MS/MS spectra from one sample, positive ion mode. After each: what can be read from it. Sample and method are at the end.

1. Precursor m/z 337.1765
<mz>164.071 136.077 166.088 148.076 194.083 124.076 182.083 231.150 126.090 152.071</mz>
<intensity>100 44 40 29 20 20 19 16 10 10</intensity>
<annotation>"C9H10NO2+ (loss of C8H15NO3)" "C8H10NO+" "C9H12NO2+ (loss of C8H13NO3)" "C9H10NO+ (loss of C8H15NO4)" "C10H12NO3+ (loss of C7H13NO2)" "C7H10NO+" "C9H12NO3+ (loss of C8H13NO2)" "C14H19N2O+ (loss of C3H6O4)" "" "C8H10NO2+ (loss of C9H15NO3)"</annotation>
Which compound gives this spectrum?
Best ion formula, uncertain: C17H25N2O5+. It comes off at 241 s.

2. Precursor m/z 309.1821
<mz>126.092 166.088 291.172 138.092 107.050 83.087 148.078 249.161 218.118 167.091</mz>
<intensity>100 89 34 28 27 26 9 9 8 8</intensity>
<annotation>"C7H12NO+ (loss of C9H13NO3)" "C9H12NO2+ (loss of C7H13NO2)" "C16H23N2O3+ (loss of H2O)" "C8H12NO+ (loss of C8H13NO3)" "C7H7O+" "" "C9H10NO+ (loss of C7H15NO3)" "C14H21N2O2+ (loss of C2H4O2)" "C13H16NO2+ (loss of C3H9NO2)" ""</annotation>
What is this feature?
Best ion formula, uncertain: C16H25N2O4+. A better scan would help confirm this. It comes off at 245 s.

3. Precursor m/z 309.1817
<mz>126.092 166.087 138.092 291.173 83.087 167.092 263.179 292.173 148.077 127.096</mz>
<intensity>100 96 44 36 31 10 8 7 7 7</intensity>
<annotation>"C7H12NO+ (loss of C9H13NO3)" "C9H12NO2+ (loss of C7H13NO2)" "C8H12NO+ (loss of C8H13NO3)" "C16H23N2O3+ (loss of H2O)" "" "" "C15H23N2O2+ (loss of CH2O2)" "" "C9H10NO+ (loss of C7H15NO3)" ""</annotation>
What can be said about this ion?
Best ion formula, uncertain: C16H25N2O4+. A better scan would help confirm this. It comes off at 246 s.

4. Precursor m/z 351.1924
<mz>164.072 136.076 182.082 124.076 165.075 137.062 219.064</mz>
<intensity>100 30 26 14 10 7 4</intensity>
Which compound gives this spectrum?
Tentative formulas, best first: C18H27N2O5+ (72% of fragment height). It comes off at 257 s.

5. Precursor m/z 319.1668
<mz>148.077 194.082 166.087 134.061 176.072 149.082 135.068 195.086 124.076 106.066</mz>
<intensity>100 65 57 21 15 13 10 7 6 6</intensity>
<annotation>"C9H10NO+ (loss of C8H13NO3)" "C10H12NO3+ (loss of C7H11NO)" "C9H12NO2+ (loss of C8H11NO2)" "C8H8NO+ (loss of C9H15NO3)" "C10H10NO2+ (loss of C7H13NO2)" "" "" "" "C7H10NO+ (loss of C10H13NO3)" "C7H8N+"</annotation>
What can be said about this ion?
Ion C17H23N2O4+, likely [M+H]+ of C17H22N2O4; structure open. It comes off at 259 s.

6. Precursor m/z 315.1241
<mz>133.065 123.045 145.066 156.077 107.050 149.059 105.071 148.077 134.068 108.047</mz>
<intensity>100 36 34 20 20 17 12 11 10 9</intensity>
<annotation>"C9H9O+ (loss of C9H10O4)" "C7H7O2+ (loss of C11H12O3)" "C10H9O+ (loss of C8H10O4)" "" "C7H7O+" "" "C8H9+" "" "" ""</annotation>
What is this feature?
Tentatively 6-Hydroxyenterolactone, O=C1OCC(Cc2cccc(O)c2)C1Cc1cc(O)ccc1O or a related isomer (C18H18O5, [M+H]+). Likely class: Furanoid lignans. It comes off at 261 s.
Ranked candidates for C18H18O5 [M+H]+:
  5-Hydroxyenterolactone, O=C1OCC(Cc2cccc(O)c2)C1Cc1cc(O)cc(O)c1 0.26
  4'-Hydroxyenterolactone, O=C1OCC(Cc2ccc(O)c(O)c2)C1Cc1cccc(O)c1 0.10
  4-Hydroxyenterolactone, O=C1OCC(Cc2cccc(O)c2)C1Cc1ccc(O)c(O)c1 0.08
  6'-Hydroxyenterolactone, O=C1OCC(Cc2cc(O)ccc2O)C1Cc1cccc(O)c1 0.04
  6-Hydroxyenterolactone, O=C1OCC(Cc2cccc(O)c2)C1Cc1cc(O)ccc1O 0.04
  none of these 0.48

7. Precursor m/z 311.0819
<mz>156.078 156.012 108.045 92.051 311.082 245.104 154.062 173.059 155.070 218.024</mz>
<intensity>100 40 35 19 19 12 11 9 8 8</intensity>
<annotation>"C6H10N3O2+ (loss of C6H5NO2S)" "C6H6NO2S+ (loss of C6H9N3O2)" "C6H6NO+" "C6H6N+" "precursor" "C12H13N4O2+ (loss of H2O2S)" "C6H8N3O2+ (loss of C6H7NO2S)" "" "" "C6H8N3O4S+ (loss of C6H7N)"</annotation>
Identity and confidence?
Likely Sulfadimethoxine, COc1cc(NS(=O)(=O)c2ccc(N)cc2)nc(OC)n1 (C12H14N4O4S, [M+H]+). Likely class: Benzene and substituted derivatives. It comes off at 263 s.
Ranked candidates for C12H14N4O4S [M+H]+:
  Sulfadimethoxine, COc1cc(NS(=O)(=O)c2ccc(N)cc2)nc(OC)n1 0.79
  sulphamoprine, COc1cc(OC)nc(NS(=O)(=O)c2ccc(N)cc2)n1 0.09
  Sulfadoxine, COc1ncnc(NS(=O)(=O)c2ccc(N)cc2)c1OC 0.05
  none of these 0.07

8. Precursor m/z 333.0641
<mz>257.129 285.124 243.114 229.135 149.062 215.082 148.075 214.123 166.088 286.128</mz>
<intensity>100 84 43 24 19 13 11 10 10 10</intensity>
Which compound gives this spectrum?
The ion is C12H14N4NaO4S+. This ion alone may not settle the call. Some main peaks are unassigned, so the spectrum may be mixed. It comes off at 264 s.

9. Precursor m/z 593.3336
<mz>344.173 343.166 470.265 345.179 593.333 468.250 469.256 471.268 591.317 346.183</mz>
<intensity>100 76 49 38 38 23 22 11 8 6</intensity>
<annotation>"C19H24N2O4+•" "C19H23N2O4+" "" "" "precursor" "C26H34N3O5+ (loss of C7H11NO)" "" "" "" ""</annotation>
Best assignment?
Ion C33H45N4O6+, likely [M+H]+ of C33H44N4O6; structure open. Likely class: Tetrapyrroles and derivatives. It comes off at 277 s.
Ranked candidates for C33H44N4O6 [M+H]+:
  CCC1=C(C)C(=O)NC1CC1=NC(=Cc2[nH]c(CC3NC(=O)C(CC)C3C)c(C)c2CCC(=O)O)C(CCC(=O)O)=C1C (in silico) 0.12
  CCC=C(C)C(Cc1[nH]c(C=C2N=C(CC3NC(=O)C(C)=C3CC)C(C)=C2CCC(=O)O)c(CCC(=O)O)c1C)NC=O 0.04
  none of these 0.84

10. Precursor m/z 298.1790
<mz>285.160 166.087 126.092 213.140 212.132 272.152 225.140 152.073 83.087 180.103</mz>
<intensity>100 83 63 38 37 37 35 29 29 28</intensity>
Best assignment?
Fragments with one fitting formula: 83.087 C6H11+. It comes off at 281 s.

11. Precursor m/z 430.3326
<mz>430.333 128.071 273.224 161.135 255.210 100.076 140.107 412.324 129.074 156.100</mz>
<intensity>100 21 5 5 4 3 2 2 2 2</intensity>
<annotation>"precursor" "C6H10NO2+" "C19H29O+ (loss of C8H15NO2)" "" "" "C5H10NO+" "C8H14NO+" "C27H42NO2+ (loss of H2O)" "" ""</annotation>
What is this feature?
Ion C27H44NO3+, likely [M+H]+ of C27H43NO3; structure open. Likely class: Steroids and steroid derivatives. It comes off at 282 s.

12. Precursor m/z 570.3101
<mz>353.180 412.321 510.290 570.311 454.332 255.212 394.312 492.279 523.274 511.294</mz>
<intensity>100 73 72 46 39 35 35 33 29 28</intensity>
<annotation>"C19H29O4S+" "" "C27H44NO6S+ (loss of C2H4O2)" "precursor" "C26H46O6+•" "C19H27+" "C27H40NO+ (loss of C2H8O7S)" "" "C28H43O7S+ (loss of CH5NO)" ""</annotation>
Identity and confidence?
Ion C29H48NO8S+, likely [M+H]+ of C29H47NO8S; structure open. It comes off at 285 s.

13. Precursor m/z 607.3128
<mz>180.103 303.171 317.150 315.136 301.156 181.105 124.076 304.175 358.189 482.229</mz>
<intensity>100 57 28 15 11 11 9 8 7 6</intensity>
<annotation>"C10H14NO2+" "C17H23N2O3+" "C17H21N2O4+" "C17H19N2O4+" "C17H21N2O3+" "" "C7H10NO+" "" "C17H28NO7+" "C26H32N3O6+ (loss of C7H11NO)"</annotation>
What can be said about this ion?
Ion C33H43N4O7+, likely [M+H]+ of C33H42N4O7; structure open. Likely class: Tetrapyrroles and derivatives. It comes off at 293 s.

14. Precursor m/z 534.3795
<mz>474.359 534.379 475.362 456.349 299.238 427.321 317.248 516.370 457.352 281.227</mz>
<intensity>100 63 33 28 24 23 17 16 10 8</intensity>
<annotation>"C29H48NO4+ (loss of C2H4O2)" "precursor" "" "C29H46NO3+ (loss of C2H6O3)" "C21H31O+" "C28H43O3+ (loss of C3H9NO3)" "C21H33O2+" "C31H50NO5+ (loss of H2O)" "" "C21H29+"</annotation>
Annotation?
Ion C31H52NO6+, likely [M+H]+ of C31H51NO6; structure open. It comes off at 311 s.

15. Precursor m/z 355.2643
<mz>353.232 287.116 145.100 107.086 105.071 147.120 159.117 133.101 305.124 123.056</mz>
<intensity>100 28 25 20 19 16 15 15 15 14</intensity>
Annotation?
Best ion formula, uncertain: C24H35O2+. Possibly formed in the source. It comes off at 311 s.

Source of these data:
Source given for the study: food metagenome
Mass spectrometer: maXis
Preparation in this study: Standard ethanol extraction of food; C18 reversed-phase UHPLC, Bruker maXis Impact, positive polarity LC-MS/MS.
Material: food
Method: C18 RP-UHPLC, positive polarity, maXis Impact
Extract: ethanol
Dataset: GFOP - Food - Plate9 complex
Tags: Global FoodOmics, GFOP, food, complex, metabolome, microbiome
Accession: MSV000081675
